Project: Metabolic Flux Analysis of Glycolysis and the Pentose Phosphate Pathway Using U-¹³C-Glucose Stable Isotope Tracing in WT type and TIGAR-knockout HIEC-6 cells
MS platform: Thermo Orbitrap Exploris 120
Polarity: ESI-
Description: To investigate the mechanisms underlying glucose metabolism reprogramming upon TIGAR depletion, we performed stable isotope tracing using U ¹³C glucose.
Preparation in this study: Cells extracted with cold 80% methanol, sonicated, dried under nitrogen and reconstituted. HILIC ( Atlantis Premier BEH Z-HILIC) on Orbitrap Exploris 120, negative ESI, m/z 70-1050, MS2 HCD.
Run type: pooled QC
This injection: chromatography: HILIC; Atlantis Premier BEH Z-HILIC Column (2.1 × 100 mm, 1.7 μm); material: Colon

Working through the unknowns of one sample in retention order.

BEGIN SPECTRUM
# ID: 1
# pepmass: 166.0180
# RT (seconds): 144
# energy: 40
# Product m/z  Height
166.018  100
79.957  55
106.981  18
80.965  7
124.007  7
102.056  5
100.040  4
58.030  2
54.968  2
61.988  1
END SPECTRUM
Likely inorganic or metal-containing ion. Confidence 0.80.

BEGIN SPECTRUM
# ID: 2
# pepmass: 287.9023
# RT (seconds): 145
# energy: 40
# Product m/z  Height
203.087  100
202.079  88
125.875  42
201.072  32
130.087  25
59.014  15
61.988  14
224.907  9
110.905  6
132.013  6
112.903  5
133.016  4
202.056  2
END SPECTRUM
Formula: undetermined. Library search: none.

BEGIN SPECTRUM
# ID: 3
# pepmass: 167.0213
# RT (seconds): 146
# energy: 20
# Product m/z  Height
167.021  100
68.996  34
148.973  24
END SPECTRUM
Best ion formula, uncertain: C5H3N4O3-. This ion alone may not settle the call. The spectrum may be mixed.

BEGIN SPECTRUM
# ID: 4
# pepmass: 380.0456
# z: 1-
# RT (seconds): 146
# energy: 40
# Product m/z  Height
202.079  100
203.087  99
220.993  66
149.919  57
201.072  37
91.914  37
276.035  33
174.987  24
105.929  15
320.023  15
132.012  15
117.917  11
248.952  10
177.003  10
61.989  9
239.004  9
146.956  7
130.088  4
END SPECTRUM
Formula candidates: C16H16NO6P2- 0.16. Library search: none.

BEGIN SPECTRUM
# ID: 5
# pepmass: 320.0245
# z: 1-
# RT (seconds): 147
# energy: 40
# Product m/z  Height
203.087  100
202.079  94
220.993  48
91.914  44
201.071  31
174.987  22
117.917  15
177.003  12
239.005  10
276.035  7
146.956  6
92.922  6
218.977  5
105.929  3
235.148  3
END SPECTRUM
Formula candidates: C16H12Cl2NO2- 0.23. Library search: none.

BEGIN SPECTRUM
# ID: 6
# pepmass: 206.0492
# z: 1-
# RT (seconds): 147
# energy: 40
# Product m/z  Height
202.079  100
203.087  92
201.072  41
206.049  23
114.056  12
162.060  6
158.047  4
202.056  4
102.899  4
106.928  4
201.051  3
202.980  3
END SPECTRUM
Best ion formula, uncertain: C7H12NO4S-. Possibly formed in the source. Some main peaks are unassigned, so the spectrum may be mixed.

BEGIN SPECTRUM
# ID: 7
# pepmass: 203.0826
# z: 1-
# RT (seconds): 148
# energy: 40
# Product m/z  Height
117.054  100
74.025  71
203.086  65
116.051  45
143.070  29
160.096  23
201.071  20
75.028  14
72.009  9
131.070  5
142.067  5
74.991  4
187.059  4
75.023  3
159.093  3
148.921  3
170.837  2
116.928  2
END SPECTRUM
Formula: undetermined. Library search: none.

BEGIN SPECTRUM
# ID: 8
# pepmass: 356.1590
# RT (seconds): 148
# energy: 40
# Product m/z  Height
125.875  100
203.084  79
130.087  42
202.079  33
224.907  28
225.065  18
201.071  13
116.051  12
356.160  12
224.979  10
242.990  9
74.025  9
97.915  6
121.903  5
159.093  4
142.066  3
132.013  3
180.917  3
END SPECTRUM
Formula: undetermined. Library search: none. The spectrum may be mixed.

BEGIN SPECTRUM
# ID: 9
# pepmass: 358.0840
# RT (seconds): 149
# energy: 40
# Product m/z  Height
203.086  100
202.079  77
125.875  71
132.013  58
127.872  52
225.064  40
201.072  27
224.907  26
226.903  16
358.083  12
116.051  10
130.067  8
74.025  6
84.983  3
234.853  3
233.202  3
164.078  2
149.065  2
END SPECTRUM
Formula: undetermined. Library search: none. The spectrum may be mixed.

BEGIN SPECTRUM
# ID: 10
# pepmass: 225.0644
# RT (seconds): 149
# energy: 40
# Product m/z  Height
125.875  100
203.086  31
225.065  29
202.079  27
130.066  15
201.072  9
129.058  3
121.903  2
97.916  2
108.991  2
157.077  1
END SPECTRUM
The ion is C11H10N2NaO2-. This ion alone may not settle the call. Some main peaks are unassigned, so the spectrum may be mixed. The spectrum may be mixed.

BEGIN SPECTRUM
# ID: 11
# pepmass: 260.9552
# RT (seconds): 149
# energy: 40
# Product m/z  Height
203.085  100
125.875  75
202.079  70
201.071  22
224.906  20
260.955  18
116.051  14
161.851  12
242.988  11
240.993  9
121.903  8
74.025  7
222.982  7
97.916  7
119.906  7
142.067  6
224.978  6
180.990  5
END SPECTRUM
Formula: undetermined. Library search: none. The spectrum may be mixed.

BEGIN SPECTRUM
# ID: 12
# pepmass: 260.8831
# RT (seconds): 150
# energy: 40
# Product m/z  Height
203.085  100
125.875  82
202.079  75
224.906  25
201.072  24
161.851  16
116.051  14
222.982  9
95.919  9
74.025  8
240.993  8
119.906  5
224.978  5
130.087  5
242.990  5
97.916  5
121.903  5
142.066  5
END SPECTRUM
Formula: undetermined. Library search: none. The spectrum may be mixed.

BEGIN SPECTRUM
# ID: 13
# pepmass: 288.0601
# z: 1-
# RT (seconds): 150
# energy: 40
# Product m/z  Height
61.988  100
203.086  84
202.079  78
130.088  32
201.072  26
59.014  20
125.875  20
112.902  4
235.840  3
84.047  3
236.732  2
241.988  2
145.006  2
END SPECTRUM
Formula: undetermined. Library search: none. The spectrum may be mixed.

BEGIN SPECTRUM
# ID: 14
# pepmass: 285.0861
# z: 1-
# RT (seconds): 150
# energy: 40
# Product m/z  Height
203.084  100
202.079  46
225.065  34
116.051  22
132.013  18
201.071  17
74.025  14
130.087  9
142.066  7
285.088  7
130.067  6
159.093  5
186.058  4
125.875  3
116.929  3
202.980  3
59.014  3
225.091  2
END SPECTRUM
Losses from the precursor: C2H4O2 to 225.065. Formula: undetermined. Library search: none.

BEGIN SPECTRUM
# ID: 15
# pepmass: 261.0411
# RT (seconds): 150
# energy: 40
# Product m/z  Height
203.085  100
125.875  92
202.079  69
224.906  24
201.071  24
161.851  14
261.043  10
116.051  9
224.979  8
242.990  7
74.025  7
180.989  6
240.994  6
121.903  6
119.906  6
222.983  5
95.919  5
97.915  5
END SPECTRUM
Formula: undetermined. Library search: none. The spectrum may be mixed.

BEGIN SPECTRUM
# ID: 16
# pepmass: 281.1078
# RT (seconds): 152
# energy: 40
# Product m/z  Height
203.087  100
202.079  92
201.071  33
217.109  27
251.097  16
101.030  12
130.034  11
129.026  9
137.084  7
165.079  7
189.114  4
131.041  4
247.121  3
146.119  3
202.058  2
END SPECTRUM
Losses from the precursor: CH2O to 251.097. Formula candidates: C20H13N2- 0.09. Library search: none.

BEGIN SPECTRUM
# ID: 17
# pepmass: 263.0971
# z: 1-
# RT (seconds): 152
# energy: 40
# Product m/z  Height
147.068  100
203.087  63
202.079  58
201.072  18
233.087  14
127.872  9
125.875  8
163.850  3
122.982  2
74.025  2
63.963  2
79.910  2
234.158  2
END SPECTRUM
Losses from the precursor: CH2O to 233.087. Formula: undetermined. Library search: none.

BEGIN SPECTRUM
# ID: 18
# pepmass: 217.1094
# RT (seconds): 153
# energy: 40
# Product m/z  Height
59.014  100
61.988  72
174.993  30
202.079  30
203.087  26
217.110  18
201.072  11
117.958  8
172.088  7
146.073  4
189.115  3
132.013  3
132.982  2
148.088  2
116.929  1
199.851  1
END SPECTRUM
Formula: undetermined. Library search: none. The spectrum may be mixed.

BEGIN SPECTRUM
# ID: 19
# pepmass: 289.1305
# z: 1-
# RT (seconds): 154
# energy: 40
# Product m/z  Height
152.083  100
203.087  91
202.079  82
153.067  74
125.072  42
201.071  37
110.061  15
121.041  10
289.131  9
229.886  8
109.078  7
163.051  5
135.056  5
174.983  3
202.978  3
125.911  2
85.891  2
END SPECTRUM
Formula: undetermined. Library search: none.

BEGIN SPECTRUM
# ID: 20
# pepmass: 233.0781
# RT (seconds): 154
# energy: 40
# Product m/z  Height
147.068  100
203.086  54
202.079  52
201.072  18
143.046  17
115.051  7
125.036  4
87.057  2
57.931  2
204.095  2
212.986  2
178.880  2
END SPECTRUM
Best ion formula, uncertain: C8H13N2O6-. The call may need more than this one scan. Some main peaks are unassigned, so the spectrum may be mixed. The spectrum may be mixed.

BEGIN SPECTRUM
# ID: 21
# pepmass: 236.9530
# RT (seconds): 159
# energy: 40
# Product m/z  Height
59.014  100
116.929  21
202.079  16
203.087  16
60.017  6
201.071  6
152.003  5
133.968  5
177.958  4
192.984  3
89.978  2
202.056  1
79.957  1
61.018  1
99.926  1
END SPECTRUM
Formula candidates: C6H5O6S2- 0.64. The first would be C6H6O6S2 as [M-H]-. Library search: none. The spectrum may be mixed.

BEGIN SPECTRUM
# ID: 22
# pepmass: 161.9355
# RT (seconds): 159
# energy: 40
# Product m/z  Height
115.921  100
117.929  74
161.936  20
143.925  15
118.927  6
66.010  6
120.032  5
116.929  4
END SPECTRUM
Likely inorganic or metal-containing ion. Confidence 0.80. The spectrum may be mixed.

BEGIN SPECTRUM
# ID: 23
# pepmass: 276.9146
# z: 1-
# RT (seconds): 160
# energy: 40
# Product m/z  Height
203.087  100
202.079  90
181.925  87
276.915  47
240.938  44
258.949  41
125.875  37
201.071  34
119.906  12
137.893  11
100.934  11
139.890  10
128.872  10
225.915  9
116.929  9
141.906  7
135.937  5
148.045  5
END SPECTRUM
Likely inorganic or metal-containing ion. Confidence 0.80.

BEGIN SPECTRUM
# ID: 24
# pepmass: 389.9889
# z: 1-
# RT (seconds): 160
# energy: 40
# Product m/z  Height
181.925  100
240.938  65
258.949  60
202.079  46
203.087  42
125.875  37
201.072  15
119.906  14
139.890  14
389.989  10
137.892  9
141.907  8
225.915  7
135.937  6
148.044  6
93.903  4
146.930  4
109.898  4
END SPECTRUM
Likely inorganic or metal-containing ion. Confidence 0.80.

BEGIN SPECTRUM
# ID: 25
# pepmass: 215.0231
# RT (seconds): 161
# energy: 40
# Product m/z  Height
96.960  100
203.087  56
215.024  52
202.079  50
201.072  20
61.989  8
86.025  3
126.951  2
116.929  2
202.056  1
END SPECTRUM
Best ion formula, uncertain: C5H11O7S-.
